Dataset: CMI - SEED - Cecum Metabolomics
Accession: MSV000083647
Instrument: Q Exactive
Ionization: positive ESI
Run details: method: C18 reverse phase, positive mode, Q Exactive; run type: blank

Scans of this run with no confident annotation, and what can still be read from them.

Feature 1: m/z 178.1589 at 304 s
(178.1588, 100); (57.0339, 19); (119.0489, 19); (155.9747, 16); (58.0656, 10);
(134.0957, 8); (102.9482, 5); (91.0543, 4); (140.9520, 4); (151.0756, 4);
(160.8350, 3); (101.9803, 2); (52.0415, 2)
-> Ion formula probably C12H20N+. This scan alone may not settle the call.

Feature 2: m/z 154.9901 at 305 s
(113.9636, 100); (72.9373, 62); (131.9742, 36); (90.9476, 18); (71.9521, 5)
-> Likely inorganic or metal-containing ion. (p = 0.80)

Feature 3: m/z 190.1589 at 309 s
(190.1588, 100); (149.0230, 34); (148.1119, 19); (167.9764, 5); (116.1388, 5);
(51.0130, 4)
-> Ion formula probably C13H20N+.
